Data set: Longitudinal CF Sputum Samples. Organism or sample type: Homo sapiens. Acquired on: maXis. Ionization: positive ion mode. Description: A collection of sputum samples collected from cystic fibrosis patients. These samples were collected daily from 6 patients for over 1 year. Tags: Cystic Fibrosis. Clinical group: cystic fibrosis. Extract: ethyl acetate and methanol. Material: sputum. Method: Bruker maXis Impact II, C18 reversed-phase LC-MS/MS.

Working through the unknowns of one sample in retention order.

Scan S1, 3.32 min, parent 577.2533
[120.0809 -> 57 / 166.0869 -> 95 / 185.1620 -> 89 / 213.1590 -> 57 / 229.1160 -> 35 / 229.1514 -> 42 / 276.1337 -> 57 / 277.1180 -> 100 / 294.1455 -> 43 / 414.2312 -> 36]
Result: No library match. No formula scored well.

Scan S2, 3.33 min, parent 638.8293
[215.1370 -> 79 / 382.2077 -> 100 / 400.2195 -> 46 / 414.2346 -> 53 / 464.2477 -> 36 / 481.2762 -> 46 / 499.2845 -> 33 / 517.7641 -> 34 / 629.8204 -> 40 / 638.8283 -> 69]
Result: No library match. No formula scored well.

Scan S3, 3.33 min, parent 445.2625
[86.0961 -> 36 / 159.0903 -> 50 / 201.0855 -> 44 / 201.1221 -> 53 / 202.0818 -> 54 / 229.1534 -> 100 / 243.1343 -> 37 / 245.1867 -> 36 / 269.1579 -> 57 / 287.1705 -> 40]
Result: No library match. No formula scored well. By mass alone: 159.0903 C10H11N2+, 86.0961 C5H12N+. Often a marker: 159.0903 (tryptophan immonium); isomers are possible.

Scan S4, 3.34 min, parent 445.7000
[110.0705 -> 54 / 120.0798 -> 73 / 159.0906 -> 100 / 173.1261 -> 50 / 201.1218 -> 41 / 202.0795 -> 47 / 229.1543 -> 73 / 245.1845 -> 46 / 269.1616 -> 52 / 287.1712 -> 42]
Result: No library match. No formula scored well. By mass alone: 159.0906 C10H11N2+, 120.0798 C8H10N+, 110.0705 C5H8N3+. Often a marker: 159.0906 (tryptophan immonium), 120.0798 (phenylalanine immonium), 110.0705 (histidine immonium); isomers are possible.

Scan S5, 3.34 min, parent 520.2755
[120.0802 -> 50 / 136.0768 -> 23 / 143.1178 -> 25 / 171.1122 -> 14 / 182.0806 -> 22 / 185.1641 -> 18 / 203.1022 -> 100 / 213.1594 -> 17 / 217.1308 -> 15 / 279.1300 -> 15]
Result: Best ion formula, uncertain: C25H38N5O7+. A better scan would help confirm this.
Peak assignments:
- 120.0802 = C8H10N+
- 143.1178 = C7H15N2O+
- 171.1122 = C8H15N2O2+
- 182.0806 = C9H12NO3+
- 185.1641 = C10H21N2O+
- 203.1022 = C8H15N2O4+
- 213.1594 = C11H21N2O2+
- 217.1308 = C11H15N5+•

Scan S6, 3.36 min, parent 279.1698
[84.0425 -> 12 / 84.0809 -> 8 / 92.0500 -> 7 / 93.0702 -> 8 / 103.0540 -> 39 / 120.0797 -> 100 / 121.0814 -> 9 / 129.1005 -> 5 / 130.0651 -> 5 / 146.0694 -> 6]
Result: Tentatively 2-[[(2S)-2-amino-3-phenylpropanoyl]amino]hexanoic acid, CCCCC(NC(=O)C(N)Cc1ccccc1)C(=O)O or a related isomer (C15H22N2O3, [M+H]+).
Peak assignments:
- 84.0809 = C5H10N+
- 93.0702 = C7H9+
- 103.0540 = C8H7+
- 120.0797 = C8H10N+
- 130.0651 = C9H8N+

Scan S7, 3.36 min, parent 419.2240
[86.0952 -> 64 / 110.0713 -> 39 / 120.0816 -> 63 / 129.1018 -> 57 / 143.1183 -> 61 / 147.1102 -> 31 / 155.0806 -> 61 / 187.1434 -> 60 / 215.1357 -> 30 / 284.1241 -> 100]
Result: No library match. No formula scored well. By mass alone: 155.0806 C7H11N2O2+, 129.1018 C6H13N2O+, 86.0952 C5H12N+. Often a marker: 86.0952 (leucine or isoleucine immonium); isomers are possible.

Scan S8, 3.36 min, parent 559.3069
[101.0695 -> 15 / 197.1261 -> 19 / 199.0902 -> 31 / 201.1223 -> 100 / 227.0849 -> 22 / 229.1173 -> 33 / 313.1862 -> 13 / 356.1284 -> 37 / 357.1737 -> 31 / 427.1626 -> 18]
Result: Best ion formula, uncertain: C24H43N6O9+. A better scan would help confirm this.
Peak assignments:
- 101.0695 = C4H9N2O+
- 197.1261 = C8H15N5O+•
- 201.1223 = C9H17N2O3+
- 227.0849 = C18H11+
- 313.1862 = C14H25N4O4+
- 357.1737 = C15H25N4O6+

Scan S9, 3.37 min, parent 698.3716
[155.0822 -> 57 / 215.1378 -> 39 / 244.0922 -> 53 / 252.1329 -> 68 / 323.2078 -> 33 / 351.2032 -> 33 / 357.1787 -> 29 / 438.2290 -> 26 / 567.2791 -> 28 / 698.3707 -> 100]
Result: Best ion formula, uncertain: C31H52N7O11+. A better scan would help confirm this.
Peak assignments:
- 215.1378 = C10H19N2O3+
- 252.1329 = C12H18N3O3+
- 698.3707 = precursor

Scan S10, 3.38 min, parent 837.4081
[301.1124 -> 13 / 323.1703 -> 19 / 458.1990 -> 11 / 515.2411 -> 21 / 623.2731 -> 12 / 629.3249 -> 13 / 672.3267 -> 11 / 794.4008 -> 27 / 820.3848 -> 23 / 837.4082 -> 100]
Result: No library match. No formula scored well. Mass differences fit HNCO to 794.4008.

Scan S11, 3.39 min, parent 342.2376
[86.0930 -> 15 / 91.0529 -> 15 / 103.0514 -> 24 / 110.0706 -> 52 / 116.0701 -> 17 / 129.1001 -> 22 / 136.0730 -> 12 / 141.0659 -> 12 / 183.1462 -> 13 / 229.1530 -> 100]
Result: Best ion formula, uncertain: C17H32N3O4+.
Structure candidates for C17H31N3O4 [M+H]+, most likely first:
- diprotin A, CCC(C)C(N)C(=O)N1CCCC1C(=O)NC(C(=O)O)C(C)CC, p=7%
- CCC(C)C(N)C(=O)N1CCC(C(=O)NC(C(=O)O)C(C)C)CC1, p=5%
- CC(C)CC(N)C(=O)N1CCC(C(=O)NC(C(=O)O)C(C)C)CC1, p=4%
- Ile-Leu-Pro, CCC(C)C(N)C(=O)NC(CC(C)C)C(=O)N1CCCC1C(=O)O, p=4%
- other, p=80%
Peak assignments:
- 91.0529 = C7H7+
- 110.0706 = C5H8N3+
- 116.0701 = C5H10NO2+
- 141.0659 = C6H9N2O2+
- 229.1530 = C11H21N2O3+

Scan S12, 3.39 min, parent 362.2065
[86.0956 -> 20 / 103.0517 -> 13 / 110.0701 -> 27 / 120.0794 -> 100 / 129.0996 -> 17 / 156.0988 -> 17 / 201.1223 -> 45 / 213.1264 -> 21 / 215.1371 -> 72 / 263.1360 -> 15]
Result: Ion C19H28N3O4+, likely [M+H]+ of C19H27N3O4; structure open.
Structure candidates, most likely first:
- Phe-Pro-Val, CC(C)C(NC(=O)C1CCCN1C(=O)C(N)Cc1ccccc1)C(=O)O as [M+H]+, p=21%
- Phe-Ile-Thr, CCC(C)C(NC(=O)C(N)Cc1ccccc1)C(=O)NC(C(=O)O)C(C)O as [M+H-H2O]+, p=5%
- other, p=74%
Peak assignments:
- 86.0956 = C5H12N+
- 110.0701 = C5H8N3+
- 120.0794 = C8H10N+
- 201.1223 = C9H17N2O3+
- 213.1264 = C15H17O+
- 215.1371 = C10H19N2O3+

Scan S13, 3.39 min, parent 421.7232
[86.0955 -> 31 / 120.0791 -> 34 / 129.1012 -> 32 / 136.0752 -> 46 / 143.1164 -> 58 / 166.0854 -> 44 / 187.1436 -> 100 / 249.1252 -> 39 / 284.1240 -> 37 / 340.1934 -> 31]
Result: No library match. No formula scored well. By mass alone: 136.0752 C8H10NO+, 86.0955 C5H12N+. Often a marker: 136.0752 (tyrosine immonium), 86.0955 (leucine or isoleucine immonium); isomers are possible.

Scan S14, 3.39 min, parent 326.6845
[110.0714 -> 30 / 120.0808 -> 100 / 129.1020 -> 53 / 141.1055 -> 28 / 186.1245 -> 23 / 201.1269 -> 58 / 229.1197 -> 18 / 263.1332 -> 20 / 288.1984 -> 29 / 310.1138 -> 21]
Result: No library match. No formula scored well. By mass alone: 120.0808 C8H10N+. Often a marker: 120.0808 (phenylalanine immonium); isomers are possible.

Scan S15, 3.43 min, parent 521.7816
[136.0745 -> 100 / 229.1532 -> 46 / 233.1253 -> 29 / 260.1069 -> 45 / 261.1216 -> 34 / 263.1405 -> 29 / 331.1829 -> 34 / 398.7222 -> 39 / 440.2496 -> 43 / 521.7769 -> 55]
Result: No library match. No formula scored well.

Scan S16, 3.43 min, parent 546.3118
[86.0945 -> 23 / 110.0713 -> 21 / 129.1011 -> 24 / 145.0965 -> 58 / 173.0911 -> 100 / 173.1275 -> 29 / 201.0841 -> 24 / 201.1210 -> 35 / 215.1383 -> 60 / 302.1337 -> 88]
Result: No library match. No formula scored well. By mass alone: 173.1275 C8H17N2O2+, 173.0911 C7H13N2O3+, 145.0965 C6H13N2O2+.

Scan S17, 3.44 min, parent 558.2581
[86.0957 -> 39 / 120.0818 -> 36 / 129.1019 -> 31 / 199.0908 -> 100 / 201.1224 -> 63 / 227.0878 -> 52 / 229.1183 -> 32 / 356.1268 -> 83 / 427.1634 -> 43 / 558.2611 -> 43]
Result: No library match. No formula scored well. By mass alone: 129.1019 C6H13N2O+, 86.0957 C5H12N+. Often a marker: 86.0957 (leucine or isoleucine immonium); isomers are possible.

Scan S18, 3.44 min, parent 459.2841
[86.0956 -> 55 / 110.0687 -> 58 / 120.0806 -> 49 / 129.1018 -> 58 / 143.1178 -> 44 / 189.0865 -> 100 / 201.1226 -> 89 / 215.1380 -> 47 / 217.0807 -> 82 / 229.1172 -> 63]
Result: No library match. No formula scored well. By mass alone: 143.1178 C7H15N2O+, 129.1018 C6H13N2O+, 120.0806 C8H10N+, 86.0956 C5H12N+. Often a marker: 120.0806 (phenylalanine immonium), 86.0956 (leucine or isoleucine immonium); isomers are possible.

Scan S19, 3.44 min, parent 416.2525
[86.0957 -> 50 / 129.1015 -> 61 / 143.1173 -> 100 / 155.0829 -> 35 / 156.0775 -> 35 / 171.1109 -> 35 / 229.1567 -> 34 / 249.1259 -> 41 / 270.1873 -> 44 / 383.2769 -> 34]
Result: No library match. No formula scored well. By mass alone: 143.1173 C7H15N2O+, 129.1015 C6H13N2O+, 86.0957 C5H12N+. Often a marker: 86.0957 (leucine or isoleucine immonium); isomers are possible.

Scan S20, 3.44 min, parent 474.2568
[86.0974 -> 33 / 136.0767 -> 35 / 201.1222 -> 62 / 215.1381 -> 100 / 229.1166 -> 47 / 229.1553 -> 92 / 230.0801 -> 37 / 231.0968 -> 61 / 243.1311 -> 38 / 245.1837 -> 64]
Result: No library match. No formula scored well.

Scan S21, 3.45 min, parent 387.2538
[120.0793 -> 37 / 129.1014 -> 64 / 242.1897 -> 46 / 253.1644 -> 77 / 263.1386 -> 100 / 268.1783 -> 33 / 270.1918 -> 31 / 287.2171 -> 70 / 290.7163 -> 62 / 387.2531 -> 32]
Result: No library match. No formula scored well. By mass alone: 129.1014 C6H13N2O+.

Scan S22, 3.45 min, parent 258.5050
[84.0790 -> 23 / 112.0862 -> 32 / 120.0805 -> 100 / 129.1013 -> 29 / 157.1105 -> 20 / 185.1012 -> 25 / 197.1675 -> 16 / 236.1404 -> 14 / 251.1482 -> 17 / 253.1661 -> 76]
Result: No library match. No formula scored well.

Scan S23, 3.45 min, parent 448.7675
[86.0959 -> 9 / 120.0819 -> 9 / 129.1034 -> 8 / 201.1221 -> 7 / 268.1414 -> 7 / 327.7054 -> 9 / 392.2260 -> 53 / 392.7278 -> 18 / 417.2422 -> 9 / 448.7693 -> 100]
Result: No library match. No formula scored well. By mass alone: 86.0959 C5H12N+. Often a marker: 86.0959 (leucine or isoleucine immonium); isomers are possible.

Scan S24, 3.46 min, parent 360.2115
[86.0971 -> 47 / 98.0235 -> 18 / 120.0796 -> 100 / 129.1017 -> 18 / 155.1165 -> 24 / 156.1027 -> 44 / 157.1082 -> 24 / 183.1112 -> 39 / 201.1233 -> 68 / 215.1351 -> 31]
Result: Best ion formula, uncertain: C16H30N3O6+. A better scan would help confirm this.
Structure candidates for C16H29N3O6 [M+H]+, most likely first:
- Asp-Ile-Leu, CCC(C)C(NC(=O)C(N)CC(=O)O)C(=O)NC(CC(C)C)C(=O)O, p=10%
- Asp-Ile-Ile, CCC(C)C(NC(=O)C(NC(=O)C(N)CC(=O)O)C(C)CC)C(=O)O, p=8%
- Asp-Leu-Leu, CC(C)CC(NC(=O)C(CC(C)C)NC(=O)C(N)CC(=O)O)C(=O)O, p=7%
- Leu-Asp-Leu, CC(C)CC(N)C(=O)NC(CC(=O)O)C(=O)NC(CC(C)C)C(=O)O, p=6%
- Leu-Glu-Val, CC(C)CC(N)C(=O)NC(CCC(=O)O)C(=O)NC(C(=O)O)C(C)C, p=4%
- other, p=65%
Peak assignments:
- 98.0235 = C4H4NO2+
- 120.0796 = C8H10N+
- 129.1017 = C6H13N2O+
- 155.1165 = C8H15N2O+
- 183.1112 = C9H15N2O2+

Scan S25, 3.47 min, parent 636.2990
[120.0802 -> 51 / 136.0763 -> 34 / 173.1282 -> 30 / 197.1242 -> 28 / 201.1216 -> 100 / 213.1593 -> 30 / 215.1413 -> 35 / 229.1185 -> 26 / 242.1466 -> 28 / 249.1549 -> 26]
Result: Best ion formula, uncertain: C28H42N7O10+. A better scan would help confirm this.
Peak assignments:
- 120.0802 = C8H10N+
- 173.1282 = C8H17N2O2+
- 197.1242 = C5H17N4O4+
- 201.1216 = C9H17N2O3+
- 213.1593 = C11H21N2O2+
- 215.1413 = C15H19O+
- 229.1185 = C11H13N6+
- 242.1466 = C9H18N6O2+•
- 249.1549 = C9H21N4O4+

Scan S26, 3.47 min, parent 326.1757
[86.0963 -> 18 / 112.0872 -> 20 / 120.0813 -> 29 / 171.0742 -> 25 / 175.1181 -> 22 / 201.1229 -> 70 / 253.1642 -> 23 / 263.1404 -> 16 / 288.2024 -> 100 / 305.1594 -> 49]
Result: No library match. No formula scored well. By mass alone: 86.0963 C5H12N+. Often a marker: 86.0963 (leucine or isoleucine immonium); isomers are possible.

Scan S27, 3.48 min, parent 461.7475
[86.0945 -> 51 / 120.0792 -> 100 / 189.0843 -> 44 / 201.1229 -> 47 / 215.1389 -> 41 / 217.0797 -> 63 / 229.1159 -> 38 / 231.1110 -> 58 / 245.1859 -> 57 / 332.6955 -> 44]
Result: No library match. No formula scored well.

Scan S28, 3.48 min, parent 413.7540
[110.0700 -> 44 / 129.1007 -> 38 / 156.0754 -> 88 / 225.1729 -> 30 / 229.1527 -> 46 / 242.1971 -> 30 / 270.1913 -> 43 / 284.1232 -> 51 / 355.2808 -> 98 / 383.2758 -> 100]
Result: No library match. No formula scored well. By mass alone: 156.0754 C6H10N3O2+, 110.0700 C5H8N3+. Often a marker: 110.0700 (histidine immonium); isomers are possible.

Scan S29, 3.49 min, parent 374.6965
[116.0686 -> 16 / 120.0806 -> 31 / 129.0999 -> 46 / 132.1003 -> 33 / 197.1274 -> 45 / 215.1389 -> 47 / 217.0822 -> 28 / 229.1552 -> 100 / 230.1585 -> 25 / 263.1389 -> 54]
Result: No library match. No formula scored well. By mass alone: 120.0806 C8H10N+. Often a marker: 120.0806 (phenylalanine immonium); isomers are possible.

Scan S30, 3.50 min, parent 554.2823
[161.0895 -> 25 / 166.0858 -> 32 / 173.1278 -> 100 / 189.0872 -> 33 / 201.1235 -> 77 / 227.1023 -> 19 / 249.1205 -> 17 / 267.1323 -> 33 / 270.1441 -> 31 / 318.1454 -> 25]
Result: Ion C25H40N5O9+, likely [M+H]+ of C25H39N5O9; structure open.
Structure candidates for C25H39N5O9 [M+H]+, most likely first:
- CC(C)CC(NC(=O)C(N)CO)C(=O)NC(CO)C(=O)NC(C(=O)NC(Cc1ccccc1)C(=O)O)C(C)O (in silico), p=7%
- CCC(C)C(NC(=O)C(N)CO)C(=O)NC(CO)C(=O)NC(C(=O)NC(Cc1ccccc1)C(=O)O)C(C)O (in silico), p=4%
- other, p=89%
Peak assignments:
- 166.0858 = C9H12NO2+
- 173.1278 = C8H17N2O2+
- 227.1023 = C10H15N2O4+
- 267.1323 = C13H19N2O4+
- 270.1441 = C12H20N3O4+
- 318.1454 = C18H22O5+•

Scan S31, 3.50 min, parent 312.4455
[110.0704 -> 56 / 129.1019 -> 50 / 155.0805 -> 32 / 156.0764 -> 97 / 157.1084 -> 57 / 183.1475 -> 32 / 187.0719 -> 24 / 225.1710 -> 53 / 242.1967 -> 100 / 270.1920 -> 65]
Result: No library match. No formula scored well. By mass alone: 110.0704 C5H8N3+. Often a marker: 110.0704 (histidine immonium); isomers are possible.

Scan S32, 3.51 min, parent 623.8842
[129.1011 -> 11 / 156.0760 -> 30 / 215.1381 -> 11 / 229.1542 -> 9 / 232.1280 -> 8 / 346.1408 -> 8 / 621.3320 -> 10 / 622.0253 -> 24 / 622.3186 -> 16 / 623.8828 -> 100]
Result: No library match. No formula scored well. By mass alone: 156.0760 C6H10N3O2+.

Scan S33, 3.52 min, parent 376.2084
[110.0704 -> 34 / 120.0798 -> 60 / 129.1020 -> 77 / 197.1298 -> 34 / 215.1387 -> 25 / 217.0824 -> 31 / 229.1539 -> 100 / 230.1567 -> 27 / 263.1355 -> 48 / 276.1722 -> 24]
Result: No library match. No formula scored well. By mass alone: 129.1020 C6H13N2O+, 120.0798 C8H10N+, 110.0704 C5H8N3+. Often a marker: 120.0798 (phenylalanine immonium), 110.0704 (histidine immonium); isomers are possible.

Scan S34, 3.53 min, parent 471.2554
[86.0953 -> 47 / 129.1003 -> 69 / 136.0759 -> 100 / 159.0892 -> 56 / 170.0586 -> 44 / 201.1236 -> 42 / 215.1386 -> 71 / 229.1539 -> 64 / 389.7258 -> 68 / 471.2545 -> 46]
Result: Best ion formula, uncertain: C20H35N6O7+. This spectrum alone may not be enough to confirm it.
Peak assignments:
- 86.0953 = C5H12N+
- 136.0759 = C8H10NO+
- 170.0586 = C11H8NO+
- 215.1386 = C10H19N2O3+
- 229.1539 = C11H21N2O3+
- 471.2545 = precursor
